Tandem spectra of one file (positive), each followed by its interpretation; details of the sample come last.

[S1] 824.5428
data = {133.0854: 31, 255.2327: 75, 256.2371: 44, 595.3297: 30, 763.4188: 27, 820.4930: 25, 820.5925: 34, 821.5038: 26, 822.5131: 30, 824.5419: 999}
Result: Fragments with one fitting formula: 133.0854 C6H13O3+. Commonly read as 133.0854 (polyethylene glycol unit), though other structures fit. It comes off at 408 s.

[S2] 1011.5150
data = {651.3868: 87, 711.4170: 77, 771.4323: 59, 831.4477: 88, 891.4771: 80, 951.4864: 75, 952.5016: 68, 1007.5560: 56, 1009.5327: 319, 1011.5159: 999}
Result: Tentative composition C49H80NaO20+. This scan alone may not settle the call. It comes off at 408 s.

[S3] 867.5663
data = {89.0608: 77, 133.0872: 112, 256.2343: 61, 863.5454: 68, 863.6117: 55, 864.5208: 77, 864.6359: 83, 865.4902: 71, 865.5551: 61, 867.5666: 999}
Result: Tentative composition C42H84NaO16+. This ion alone may not settle the call. It comes off at 408 s.

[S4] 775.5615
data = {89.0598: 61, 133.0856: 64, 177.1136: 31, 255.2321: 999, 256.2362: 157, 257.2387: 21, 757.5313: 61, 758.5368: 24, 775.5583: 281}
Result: Fragments with one fitting formula: 133.0856 C6H13O3+, 89.0598 C4H9O2+. It comes off at 409 s.

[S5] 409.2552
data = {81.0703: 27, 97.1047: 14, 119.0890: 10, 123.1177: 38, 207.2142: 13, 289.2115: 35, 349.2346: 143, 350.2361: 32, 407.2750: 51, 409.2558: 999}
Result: Ion C21H38NaO6+, likely [M+Na]+ of C21H38O6; structure open. Estimated probability 0.70. It comes off at 409 s.
Fragment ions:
- 81.0703: C6H9+
- 349.2346: C19H34NaO4+
- 409.2558: precursor

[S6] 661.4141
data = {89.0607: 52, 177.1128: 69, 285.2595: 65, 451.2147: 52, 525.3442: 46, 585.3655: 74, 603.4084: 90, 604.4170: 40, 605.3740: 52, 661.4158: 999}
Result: Ion formula C32H62NaO12+; adduct and structure open. This scan alone may not settle the call. It comes off at 411 s.

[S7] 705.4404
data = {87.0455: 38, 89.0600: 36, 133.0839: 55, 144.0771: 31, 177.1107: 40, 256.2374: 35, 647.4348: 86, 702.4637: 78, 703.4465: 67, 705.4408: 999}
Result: Ion formula C34H66NaO13+; adduct and structure open. This scan alone may not settle the call. It comes off at 411 s.

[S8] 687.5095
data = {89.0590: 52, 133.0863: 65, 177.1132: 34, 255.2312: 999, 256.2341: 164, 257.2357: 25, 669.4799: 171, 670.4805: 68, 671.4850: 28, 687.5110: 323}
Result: Fragments with one fitting formula: 133.0863 C6H13O3+, 89.0590 C4H9O2+. It comes off at 411 s.

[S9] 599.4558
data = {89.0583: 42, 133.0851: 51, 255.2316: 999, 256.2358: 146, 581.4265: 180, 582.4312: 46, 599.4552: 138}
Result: Tentative composition C40H59N2O2+. This spectrum alone may not be enough to confirm it. Estimated probability 0.63. It comes off at 412 s.
Fragment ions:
- 255.2316: C16H31O2+
- 599.4552: precursor
Candidates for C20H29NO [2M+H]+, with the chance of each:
- 2-Undecyl-4(1H)-quinolinone, CCCCCCCCCCCc1cc(=O)c2ccccc2[nH]1 (30%)
- not listed (70%)

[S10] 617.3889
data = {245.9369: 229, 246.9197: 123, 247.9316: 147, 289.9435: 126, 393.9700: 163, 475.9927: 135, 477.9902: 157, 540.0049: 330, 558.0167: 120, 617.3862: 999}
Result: Tentative composition C30H58NaO11+. This scan alone may not settle the call. Some main peaks are unassigned, so the spectrum may be mixed. It comes off at 412 s.

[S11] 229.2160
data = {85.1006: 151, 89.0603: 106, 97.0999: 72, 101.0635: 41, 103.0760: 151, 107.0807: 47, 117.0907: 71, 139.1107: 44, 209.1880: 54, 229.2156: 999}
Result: Ion formula C14H29O2+; adduct and structure open. This scan alone may not settle the call. It comes off at 415 s.

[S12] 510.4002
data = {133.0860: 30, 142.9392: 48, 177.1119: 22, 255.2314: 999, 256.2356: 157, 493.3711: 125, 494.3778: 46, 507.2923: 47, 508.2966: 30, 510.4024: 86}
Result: Tentatively CCCCCCCCCCCCCC(=O)OCCOCCOCCOCCOCCOCCO or a related isomer (C26H52O8, [M+NH4]+). Likely class: Fatty Acyls. Estimated probability 0.59. It comes off at 415 s.
Fragment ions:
- 255.2314: C16H31O2+
- 493.3711: C26H53O8+
- 510.4024: precursor
Candidates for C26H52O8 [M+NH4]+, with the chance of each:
- CCCCCCCCCCCCCC(=O)OCCOCCOCCOCCOCCOCCO (59%)
- not listed (41%)

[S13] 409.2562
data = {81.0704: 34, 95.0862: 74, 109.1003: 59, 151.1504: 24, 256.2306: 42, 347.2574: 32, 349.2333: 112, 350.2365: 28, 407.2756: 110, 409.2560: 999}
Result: Tentative composition C21H38NaO6+. This scan alone may not settle the call. It comes off at 415 s.

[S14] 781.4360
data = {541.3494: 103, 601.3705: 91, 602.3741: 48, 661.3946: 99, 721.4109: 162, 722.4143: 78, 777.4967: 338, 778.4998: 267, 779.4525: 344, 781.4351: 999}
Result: Tentative composition C41H65O14+. This scan alone may not settle the call. It comes off at 418 s.

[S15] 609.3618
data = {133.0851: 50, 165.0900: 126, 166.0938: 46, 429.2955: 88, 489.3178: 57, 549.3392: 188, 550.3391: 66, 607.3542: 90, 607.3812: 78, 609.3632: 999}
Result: Mass differences fit C2H4O2 to 549.3392. It comes off at 419 s.

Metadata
Species: Homo sapiens
Acquired on: maXis impact HD
Material: stool (fecal swab)
Method: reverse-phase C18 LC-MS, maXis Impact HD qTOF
Extract: 90% ethanol-water
Title: American Gut Phase 1 - Metabolomics
